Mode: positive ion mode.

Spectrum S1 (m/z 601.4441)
601.445, 1000 (C35H62NaO6+ (precursor)); 536.438, 71; 535.431, 208; 514.389, 42; 513.396, 42; 492.418, 38; 491.410, 115; 429.299, 35 (C25H42NaO4+); 409.330, 42 (C23H46NaO4+); 370.354, 48; 369.355, 145 (C27H45+); 321.205, 42 (C17H30NaO4+); 319.184, 52; 299.220, 120 (C15H32NaO4+); 297.210, 71; 238.116, 36; 237.111, 286 (C11H18NaO4+); 194.122, 39; 193.120, 827 (C10H18NaO2+); 135.116, 69
Identity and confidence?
Tentative composition C35H62NaO6+. Retention 683 s.

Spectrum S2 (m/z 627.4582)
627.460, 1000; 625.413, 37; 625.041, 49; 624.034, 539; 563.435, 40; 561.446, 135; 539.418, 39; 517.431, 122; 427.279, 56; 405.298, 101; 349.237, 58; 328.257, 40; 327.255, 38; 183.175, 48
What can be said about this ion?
Ion formula C37H64NaO6+; adduct and structure open. This scan alone may not settle the call. Retention 688 s.

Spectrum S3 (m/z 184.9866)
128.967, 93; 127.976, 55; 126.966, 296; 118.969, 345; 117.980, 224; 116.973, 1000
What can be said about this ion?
Likely inorganic or metal-containing ion. Estimated probability 0.80. Retention 690 s.

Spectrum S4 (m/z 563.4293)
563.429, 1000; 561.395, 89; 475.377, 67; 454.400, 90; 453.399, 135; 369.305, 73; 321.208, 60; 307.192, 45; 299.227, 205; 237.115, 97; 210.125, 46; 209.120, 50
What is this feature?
Tentative composition C32H60NaO6+. This scan alone may not settle the call. Retention 691 s.

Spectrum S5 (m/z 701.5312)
701.532, 1000 (C41H74NaO7+ (precursor)); 699.516, 329; 699.383, 10; 617.516, 10; 615.492, 21; 614.488, 39; 613.484, 85; 612.469, 16; 611.459, 21; 591.499, 23; 577.445, 34 (C33H62NaO6+); 575.501, 20; 444.277, 10; 443.281, 30 (C25H40NaO5+); 421.298, 19 (C25H41O5+); 420.283, 23; 419.280, 97; 410.339, 25; 409.334, 81 (C25H45O4+); 397.294, 23 (C21H42NaO5+); 383.314, 18 (C21H44NaO4+); 381.300, 39 (C21H42NaO4+); 321.248, 11; 319.224, 18; 317.210, 67 (C18H30NaO3+); 295.223, 28; 294.217, 31; 293.210, 173 (C16H30NaO3+); 266.253, 10; 265.254, 14 (C18H33O+); 184.079, 10; 139.118, 10; 135.116, 16; 123.113, 11; 121.103, 10
What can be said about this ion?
Tentative composition C41H74NaO7+. This scan alone may not settle the call. Estimated probability 0.86. Retention 701 s.

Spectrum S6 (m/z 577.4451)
577.445, 1000 (C33H62NaO6+ (precursor)); 575.512, 11; 575.416, 10; 462.371, 17; 461.362, 80 (C27H50NaO4+); 441.386, 9; 440.381, 54; 439.378, 155 (C25H52NaO4+); 433.327, 31; 412.354, 24; 411.346, 77 (C23H48NaO4+); 406.292, 10; 405.301, 43 (C23H42NaO4+); 384.317, 22; 383.317, 98 (C23H43O4+); 377.275, 16; 356.297, 10; 355.284, 61 (C19H40NaO4+); 350.235, 18; 349.233, 68; 328.258, 34; 327.253, 97 (C17H36NaO4+); 321.208, 42; 300.226, 16; 299.224, 46 (C17H31O4+); 211.209, 24; 183.176, 23 (C12H23O+); 155.143, 58 (C10H19O+); 99.081, 30 (C6H11O+); 95.085, 14
What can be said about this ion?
Tentative composition C33H62NaO6+. Retention 702 s.

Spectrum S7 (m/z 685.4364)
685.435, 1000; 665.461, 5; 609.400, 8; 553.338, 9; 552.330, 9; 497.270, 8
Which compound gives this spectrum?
Tentative composition C42H63NaO4P+. Another ion of the same compound would help confirm this. Retention 706 s.

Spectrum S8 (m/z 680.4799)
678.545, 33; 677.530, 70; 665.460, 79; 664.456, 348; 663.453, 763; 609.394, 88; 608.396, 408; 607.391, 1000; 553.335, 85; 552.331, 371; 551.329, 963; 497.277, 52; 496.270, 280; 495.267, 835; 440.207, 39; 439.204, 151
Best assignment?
Tentative composition C42H67NO4P+. This scan alone may not settle the call. Retention 706 s.

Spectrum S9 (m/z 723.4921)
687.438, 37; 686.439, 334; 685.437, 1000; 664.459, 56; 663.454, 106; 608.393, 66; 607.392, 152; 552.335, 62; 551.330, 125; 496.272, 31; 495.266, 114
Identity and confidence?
Tentative composition C39H73NaO8P+. This scan alone may not settle the call. Some main peaks are unassigned, so the spectrum may be mixed. Retention 708 s.

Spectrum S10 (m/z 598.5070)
523.478, 93 (C33H63O4+ loss of C2H5NO2); 494.430, 233; 493.428, 767 (C31H57O4+); 411.339, 123; 410.342, 158; 409.332, 440 (C25H45O4+); 381.299, 147; 355.284, 133; 353.271, 88 (C21H37O4+); 327.255, 112 (C19H35O4+); 300.227, 265; 299.224, 1000 (C17H31O4+); 265.254, 119 (C18H33O+); 155.144, 167 (C10H19O+); 145.085, 89; 109.103, 100 (C8H13+)
Annotation?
Tentative composition C35H68NO6+. Retention 709 s.

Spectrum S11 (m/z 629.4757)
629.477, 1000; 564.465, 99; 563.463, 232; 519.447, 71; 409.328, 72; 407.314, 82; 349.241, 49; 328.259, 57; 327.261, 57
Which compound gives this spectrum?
Tentative composition C37H66NaO6+. This scan alone may not settle the call. Retention 713 s.

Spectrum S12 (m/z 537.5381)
537.536, 36 (C34H69N2O2+ (precursor)); 300.310, 43; 299.307, 258 (C18H39N2O+); 283.284, 185; 282.280, 1000 (C18H36NO+); 281.295, 171 (C18H37N2+)
Best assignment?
[M+H]+ of C34H68N2O2; a weak lead is N-[2-(hexadecanoylamino)ethyl]hexadecanamide, CCCCCCCCCCCCCCCC(=O)NCCNC(=O)CCCCCCCCCCCCCCC or something close to it. Likely class: Fatty Acyls. Estimated probability 0.68. Retention 717 s.
Chance of each structure for C34H68N2O2 [M+H]+: N-[2-(hexadecanoylamino)ethyl]hexadecanamide, CCCCCCCCCCCCCCCC(=O)NCCNC(=O)CCCCCCCCCCCCCCC 0.68 | something else 0.32

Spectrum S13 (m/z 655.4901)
655.493, 1000 (C39H68NaO6+ (precursor)); 590.491, 74; 589.481, 259 (C35H66NaO5+ loss of C4H2O); 567.448, 81; 546.463, 94; 545.458, 104; 427.280, 72; 406.301, 37; 405.303, 42 (C25H41O4+); 377.266, 79; 356.289, 35; 355.286, 84 (C21H39O4+)
Annotation?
Likely formula C39H68O6 ([M+Na]+, ion C39H68NaO6+). Likely class: Glycerolipids. Estimated probability 0.82. Retention 721 s.

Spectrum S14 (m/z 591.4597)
591.460, 1000 (C34H64NaO6+ (precursor)); 589.541, 52; 589.488, 50; 589.409, 42; 588.532, 58; 503.411, 81; 481.423, 180 (C28H58NaO4+); 397.324, 37; 369.301, 80; 349.233, 40; 313.247, 42
Identity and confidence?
Tentative composition C34H64NaO6+. Retention 725 s.

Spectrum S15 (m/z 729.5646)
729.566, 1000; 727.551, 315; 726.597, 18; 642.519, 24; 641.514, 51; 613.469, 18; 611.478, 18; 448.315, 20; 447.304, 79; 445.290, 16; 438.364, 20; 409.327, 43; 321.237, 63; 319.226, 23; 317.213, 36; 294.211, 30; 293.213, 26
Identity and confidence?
Tentative composition C43H78NaO7+. This scan alone may not settle the call. Retention 730 s.

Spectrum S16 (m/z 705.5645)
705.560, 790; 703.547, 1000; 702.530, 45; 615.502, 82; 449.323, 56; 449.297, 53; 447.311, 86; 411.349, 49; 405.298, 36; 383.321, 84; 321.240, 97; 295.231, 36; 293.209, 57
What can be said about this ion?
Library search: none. Tentative formulas, best first: C38H77N2O9+ (score 0.28, explains 80%). Retention 738 s.

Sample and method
Source given for the study: food metagenome
Instrument: maXis
Preparation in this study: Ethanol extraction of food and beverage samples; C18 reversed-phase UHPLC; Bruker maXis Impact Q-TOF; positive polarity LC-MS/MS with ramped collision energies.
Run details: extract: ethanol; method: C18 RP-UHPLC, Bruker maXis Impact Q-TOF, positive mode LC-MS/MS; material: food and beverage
Study: Global Foodomics dataset 3500
